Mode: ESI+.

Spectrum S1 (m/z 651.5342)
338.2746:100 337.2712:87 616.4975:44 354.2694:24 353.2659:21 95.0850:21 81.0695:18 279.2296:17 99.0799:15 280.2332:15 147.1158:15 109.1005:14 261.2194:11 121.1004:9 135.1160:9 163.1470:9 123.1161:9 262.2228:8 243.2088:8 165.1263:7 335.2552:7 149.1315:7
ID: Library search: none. No formula scored well. Losses from the precursor: H2O + NH3 to 616.4975. Low-mass fragments fit 163.1470 C12H19+, 149.1315 C11H17+, 147.1158 C11H15+, 135.1160 C10H15+, 123.1161 C9H15+, 121.1004 C9H13+, 109.1005 C8H13+, 95.0850 C7H11+, 81.0695 C6H9+. Elutes at 10.1 min. Energy setting: 27.

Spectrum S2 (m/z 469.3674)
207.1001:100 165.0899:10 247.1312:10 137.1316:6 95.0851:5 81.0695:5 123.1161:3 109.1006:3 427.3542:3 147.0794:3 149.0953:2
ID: Ion C31H49O3+, likely [M+H]+ of C31H48O3; structure open. Class: Prenol lipids. Elutes at 10.9 min. Energy setting: 27.
Candidates for C31H48O3 [M+H]+, with the chance of each: CC(=O)Oc1c(C)c(C)c2c(c1C)CCC(C)(CCCC(C)CCC=C(C)CCC=C(C)C)O2 (in silico) (0.20) | not listed (0.80)
Peaks: 81.0695 C6H9+ | 95.0851 C7H11+ | 137.1316 C10H17+ | 165.0899 C10H13O2+ | 207.1001 C12H15O3+ | 247.1312 C15H19O3+

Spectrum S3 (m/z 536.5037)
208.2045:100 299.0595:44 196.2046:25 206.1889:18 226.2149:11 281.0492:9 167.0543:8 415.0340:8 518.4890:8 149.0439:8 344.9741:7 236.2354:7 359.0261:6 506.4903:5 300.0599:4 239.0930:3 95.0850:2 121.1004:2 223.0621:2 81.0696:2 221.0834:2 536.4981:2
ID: Likely the lipid Cer 34:2;O2 (C34H65NO3, [M+H]+). Elutes at 11.3 min. Energy setting: 27.
Peaks: 196.2046 C13H26N+ | 206.1889 C14H24N+ | 208.2045 C14H26N+ | 226.2149 C14H28NO+ | 236.2354 C16H30N+ | 506.4903 C33H64NO2+ (CH2O lost) | 518.4890 C34H64NO2+ (H2O lost) | 536.4981 precursor

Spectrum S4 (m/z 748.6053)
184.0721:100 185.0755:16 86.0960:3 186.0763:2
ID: Likely the lipid SM 36:1;O3 (C41H83N2O7P, [M+H]+). What was isolated is the M+1 isotope of that ion. Elutes at 11.4 min. Energy setting: 27.

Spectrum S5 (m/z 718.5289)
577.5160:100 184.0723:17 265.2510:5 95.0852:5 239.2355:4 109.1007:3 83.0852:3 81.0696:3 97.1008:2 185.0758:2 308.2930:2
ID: Best ion formula, uncertain: C39H75NO8P+. Class: Glycerophospholipids. What was isolated is the M+2 isotope of that ion. Elutes at 11.4 min. Energy setting: 27.

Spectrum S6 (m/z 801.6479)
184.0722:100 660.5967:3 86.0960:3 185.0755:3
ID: Best ion formula, uncertain: C45H90N2O7P+. Another ion of the same compound would help confirm this. Elutes at 12.8 min. Energy setting: 27.
Peaks: 184.0722 C5H15NO4P+

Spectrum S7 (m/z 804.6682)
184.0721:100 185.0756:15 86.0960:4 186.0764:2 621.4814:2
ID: Best ion formula, uncertain: C45H92N2O7P+. What was isolated is the M+1 isotope of that ion. Elutes at 13.3 min. Energy setting: 27.

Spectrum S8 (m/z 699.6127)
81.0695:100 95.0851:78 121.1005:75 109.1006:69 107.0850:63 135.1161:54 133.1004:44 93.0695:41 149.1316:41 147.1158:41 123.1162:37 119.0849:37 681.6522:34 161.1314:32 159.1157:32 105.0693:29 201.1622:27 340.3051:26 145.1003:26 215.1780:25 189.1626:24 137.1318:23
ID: Ion C45H80NO4+, likely [M+NH4]+ of C45H76O4; structure open. What was isolated is the M+1 isotope of that ion. Elutes at 13.3 min. Energy setting: 27.

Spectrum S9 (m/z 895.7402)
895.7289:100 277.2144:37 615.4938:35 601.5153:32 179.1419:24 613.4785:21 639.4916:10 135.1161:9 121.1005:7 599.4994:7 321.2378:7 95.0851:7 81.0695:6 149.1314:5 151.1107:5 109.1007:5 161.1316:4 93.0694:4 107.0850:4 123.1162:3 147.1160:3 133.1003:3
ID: Best ion formula, uncertain: C55H100NaO7+. Elutes at 13.5 min. Energy setting: 27.
Peaks: 81.0695 C6H9+ | 93.0694 C7H9+ | 95.0851 C7H11+ | 107.0850 C8H11+ | 109.1007 C8H13+ | 121.1005 C9H13+ | 123.1162 C9H15+ | 133.1003 C10H13+ | 135.1161 C10H15+ | 147.1160 C11H15+ | 149.1314 C11H17+ | 151.1107 C10H15O+ | 161.1316 C12H17+ | 179.1419 C12H19O+ | 639.4916 C39H68NaO5+ | 895.7289 precursor

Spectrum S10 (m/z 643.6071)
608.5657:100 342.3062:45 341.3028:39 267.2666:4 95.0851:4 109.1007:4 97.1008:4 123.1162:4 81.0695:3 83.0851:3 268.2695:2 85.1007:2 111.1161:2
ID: Best ion formula, uncertain: C39H80NO5+. Elutes at 13.5 min. Energy setting: 27.

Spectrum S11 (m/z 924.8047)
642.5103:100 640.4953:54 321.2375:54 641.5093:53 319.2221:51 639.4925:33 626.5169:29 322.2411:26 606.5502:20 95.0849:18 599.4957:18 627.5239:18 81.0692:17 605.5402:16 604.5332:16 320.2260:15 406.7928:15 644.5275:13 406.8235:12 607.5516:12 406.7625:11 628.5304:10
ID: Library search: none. No formula scored well. Low-mass fragments fit 95.0849 C7H11+, 81.0692 C6H9+. The spectrum may be mixed. Elutes at 14.4 min. Energy setting: 27.

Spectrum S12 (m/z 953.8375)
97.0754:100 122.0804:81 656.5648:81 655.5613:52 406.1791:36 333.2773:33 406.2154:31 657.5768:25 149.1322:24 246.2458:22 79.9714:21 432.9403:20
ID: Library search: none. No formula scored well. Low-mass fragments fit 149.1322 C11H17+, 122.0804 C4H12NO3+, 97.0754 C5H9N2+. Elutes at 15.0 min. Energy setting: 27.

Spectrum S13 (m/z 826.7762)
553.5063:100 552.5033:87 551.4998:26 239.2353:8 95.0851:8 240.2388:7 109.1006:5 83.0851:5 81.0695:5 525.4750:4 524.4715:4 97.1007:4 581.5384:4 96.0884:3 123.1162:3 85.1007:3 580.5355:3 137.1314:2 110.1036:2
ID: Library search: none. No formula scored well. Low-mass fragments fit 109.1006 C8H13+, 95.0851 C7H11+. Elutes at 15.1 min. Energy setting: 27.

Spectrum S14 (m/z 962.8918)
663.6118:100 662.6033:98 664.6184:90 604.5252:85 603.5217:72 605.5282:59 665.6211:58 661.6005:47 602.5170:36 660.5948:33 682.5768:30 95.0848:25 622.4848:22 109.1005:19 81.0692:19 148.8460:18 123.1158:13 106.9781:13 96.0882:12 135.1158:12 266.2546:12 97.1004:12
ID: Best ion formula, uncertain: C61H118NO6+. What was isolated is the M+2 isotope of that ion. Elutes at 15.8 min. Energy setting: 27.

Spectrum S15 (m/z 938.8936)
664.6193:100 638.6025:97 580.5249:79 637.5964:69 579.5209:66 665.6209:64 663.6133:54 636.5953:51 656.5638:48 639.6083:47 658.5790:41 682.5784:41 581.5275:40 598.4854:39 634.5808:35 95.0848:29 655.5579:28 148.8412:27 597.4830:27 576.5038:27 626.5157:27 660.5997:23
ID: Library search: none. No formula scored well. Low-mass fragments fit 95.0848 C7H11+. The spectrum may be mixed. Elutes at 16.1 min. Energy setting: 27.

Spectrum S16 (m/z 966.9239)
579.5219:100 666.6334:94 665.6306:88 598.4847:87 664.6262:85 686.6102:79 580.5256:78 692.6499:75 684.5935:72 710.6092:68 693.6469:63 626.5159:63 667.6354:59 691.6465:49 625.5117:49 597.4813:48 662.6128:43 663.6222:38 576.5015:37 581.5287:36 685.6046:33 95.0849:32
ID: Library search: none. No formula scored well. Low-mass fragments fit 95.0849 C7H11+. The spectrum may be mixed. Elutes at 16.4 min. Energy setting: 27.

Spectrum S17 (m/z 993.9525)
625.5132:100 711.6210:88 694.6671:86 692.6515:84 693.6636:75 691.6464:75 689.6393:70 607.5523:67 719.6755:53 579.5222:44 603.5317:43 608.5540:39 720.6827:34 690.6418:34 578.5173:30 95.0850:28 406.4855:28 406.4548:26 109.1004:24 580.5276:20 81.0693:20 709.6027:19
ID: Composition C62H125N2O6+; not identified further. Another ion of the same compound would help confirm this. The spectrum may be mixed. Elutes at 16.8 min. Energy setting: 27.
Peaks: 81.0693 C6H9+ | 95.0850 C7H11+ | 109.1004 C8H13+ | 603.5317 C34H71N2O6+ | 608.5540 C38H74NO4+ | 689.6393 C40H85N2O6+ | 692.6515 C44H86NO4+ | 694.6671 C44H88NO4+ | 711.6210 C42H83N2O6+ | 720.6827 C46H90NO4+

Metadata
Organism: Helicoverpa armigera
Instrument: Thermo Fusion Tribrid Orbitrap
Study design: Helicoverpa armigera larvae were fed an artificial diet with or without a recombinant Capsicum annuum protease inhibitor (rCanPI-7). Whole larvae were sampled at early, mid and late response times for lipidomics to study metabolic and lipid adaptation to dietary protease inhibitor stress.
Sample: medium: artificial diet; treatment: artificial diet with rCanPI-7 protease inhibitor; method: positive mode; material: whole larvae; time: mid response (12-24 h)
Project: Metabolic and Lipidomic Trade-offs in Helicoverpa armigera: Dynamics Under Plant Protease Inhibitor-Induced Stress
